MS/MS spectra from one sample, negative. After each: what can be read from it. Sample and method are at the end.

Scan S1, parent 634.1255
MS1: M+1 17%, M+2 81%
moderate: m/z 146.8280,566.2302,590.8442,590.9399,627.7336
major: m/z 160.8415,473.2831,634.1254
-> Reads as inorganic or metal-containing ion. Retention time: 3.0 min.

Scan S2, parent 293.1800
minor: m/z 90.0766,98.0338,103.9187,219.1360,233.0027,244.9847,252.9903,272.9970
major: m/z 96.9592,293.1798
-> Likely formula C14H30O4S ([M-H]-, ion C14H29O4S-). Retention time: 3.0 min.

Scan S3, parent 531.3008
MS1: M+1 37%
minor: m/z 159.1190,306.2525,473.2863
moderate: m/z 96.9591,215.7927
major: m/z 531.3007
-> Ion formula probably C27H47O8S-. Retention time: 3.0 min.

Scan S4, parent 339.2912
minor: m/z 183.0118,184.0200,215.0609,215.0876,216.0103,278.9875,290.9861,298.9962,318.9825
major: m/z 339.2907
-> Ion formula probably C21H39O3-. A better scan would help confirm this. The spectrum may be mixed. Retention time: 3.1 min.

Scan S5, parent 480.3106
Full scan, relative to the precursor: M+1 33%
minor: m/z 78.9581,130.8744,161.8564,219.1291,224.0696,242.0805,480.3087 [C23H47NO7P- precursor]
moderate: m/z 129.8665,407.0855
major: m/z 255.2333 [C16H31O2-]
-> Likely formula C23H48NO7P ([M-H]-, ion C23H47NO7P-). Class: Glycerophospholipids. Retention time: 3.1 min.
Candidates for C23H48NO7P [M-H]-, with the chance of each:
CCCCCCCCCCCCCCCC(=O)OCC(O)COP(=O)(O)OCCN(C)C 30%
not listed 70%

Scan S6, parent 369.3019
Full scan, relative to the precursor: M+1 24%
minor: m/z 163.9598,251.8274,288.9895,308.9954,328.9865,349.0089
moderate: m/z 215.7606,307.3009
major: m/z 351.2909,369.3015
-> Candidate ion formulas, none certain: C22H41O4- (score 0.93, explains 48%). Top candidate: [M-H]- of C22H42O4. If C22H41O4-: fragments: 351.2909 C22H39O3-, 307.3009 C21H39O-. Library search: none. Retention time: 3.1 min.

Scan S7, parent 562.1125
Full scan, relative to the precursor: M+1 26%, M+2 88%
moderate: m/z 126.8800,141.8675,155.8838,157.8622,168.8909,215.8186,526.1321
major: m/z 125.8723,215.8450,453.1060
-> Reads as inorganic or metal-containing ion. Retention time: 3.2 min.

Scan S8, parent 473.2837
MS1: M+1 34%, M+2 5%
minor: m/z 205.1598 [C14H21O-],215.2649,279.7464,457.2552,458.2611 [C27H39O4P-•]
moderate: m/z 215.2382 [C14H31O-]
major: m/z 473.2835 [C28H42O4P- precursor]
-> Ion formula probably C28H42O4P-. A better scan would help confirm this. Retention time: 3.2 min.
Candidates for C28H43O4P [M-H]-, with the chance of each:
CC(C)(C)CC(C)(C)c1ccc(OP(=O)(O)Oc2ccc(C(C)(C)CC(C)(C)C)cc2)cc1 28%
bis(2,4-ditert-butylphenyl) hydrogen phosphate, CC(C)(C)c1ccc(OP(=O)(O)Oc2ccc(C(C)(C)C)cc2C(C)(C)C)c(C(C)(C)C)c1 6%
bis(4-octylphenyl) hydrogen phosphate, CCCCCCCCc1ccc(OP(=O)(O)Oc2ccc(CCCCCCCC)cc2)cc1 5%
bis(2,3-dibutylphenyl) hydrogen phosphate, CCCCc1cccc(OP(=O)(O)Oc2cccc(CCCC)c2CCCC)c1CCCC 4%
bis(2,6-dibutylphenyl) hydrogen phosphate, CCCCc1cccc(CCCC)c1OP(=O)(O)Oc1c(CCCC)cccc1CCCC 3%
not listed 54%

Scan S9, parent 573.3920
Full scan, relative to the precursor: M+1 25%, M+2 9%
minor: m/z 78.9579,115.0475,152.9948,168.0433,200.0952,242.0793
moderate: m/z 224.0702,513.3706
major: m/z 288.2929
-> Candidate ion formulas, none certain: C33H53N2O6- (score 0.38, explains 78%). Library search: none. Retention time: 3.3 min.

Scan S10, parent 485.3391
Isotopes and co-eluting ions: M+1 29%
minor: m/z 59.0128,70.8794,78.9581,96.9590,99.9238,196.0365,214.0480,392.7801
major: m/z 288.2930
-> Candidate ion formulas, none certain: C29H45N2O4- (score 0.57, explains 48%). Top candidate: [M-H]- of C29H46N2O4. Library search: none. Retention time: 3.3 min.

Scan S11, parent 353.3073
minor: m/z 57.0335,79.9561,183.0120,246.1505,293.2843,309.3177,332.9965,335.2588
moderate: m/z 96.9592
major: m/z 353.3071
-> Likely formula C22H42O3 ([M-H]-, ion C22H41O3-). The spectrum may be mixed. Retention time: 3.3 min.

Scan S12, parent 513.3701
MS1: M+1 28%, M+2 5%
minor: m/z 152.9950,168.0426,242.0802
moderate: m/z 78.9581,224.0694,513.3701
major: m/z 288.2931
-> Candidate ion formulas, none certain: C23H53N4O6S- (score 0.54, explains 87%). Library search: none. Retention time: 3.4 min.

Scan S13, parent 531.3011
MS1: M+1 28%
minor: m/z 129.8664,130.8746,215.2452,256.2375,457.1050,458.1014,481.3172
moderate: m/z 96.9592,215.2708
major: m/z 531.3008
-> Ion formula probably C27H47O8S-. Retention time: 3.4 min.

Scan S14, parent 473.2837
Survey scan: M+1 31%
minor: m/z 60.9205,72.8966,122.1192,205.1598 [C14H21O-],267.1153,457.2526 [C27H38O4P- (CH4 lost)],458.2558
major: m/z 473.2834 [C28H42O4P- precursor]
-> Ion formula probably C28H42O4P-. Retention time: 3.4 min.

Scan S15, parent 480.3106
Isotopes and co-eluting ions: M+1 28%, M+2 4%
minor: m/z 152.9953,168.0427,242.0801
moderate: m/z 78.9581,224.0694 [C7H15NO5P-],480.3104 [C23H47NO7P- precursor]
major: m/z 255.2333 [C16H31O2-]
-> Likely formula C23H48NO7P ([M-H]-, ion C23H47NO7P-). Class: Glycerophospholipids. Retention time: 3.4 min.
Candidates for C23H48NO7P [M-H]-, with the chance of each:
CCCCCCCCCCCCCCCC(=O)OCC(O)COP(=O)(O)OCCN(C)C 30%
not listed 70%

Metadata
Sample origin: Danio rerio
MS platform: Thermo Q Exactive HF-X Orbitrap
Material: muscle
Time: 4 weeks
Genotype: wild type
Method: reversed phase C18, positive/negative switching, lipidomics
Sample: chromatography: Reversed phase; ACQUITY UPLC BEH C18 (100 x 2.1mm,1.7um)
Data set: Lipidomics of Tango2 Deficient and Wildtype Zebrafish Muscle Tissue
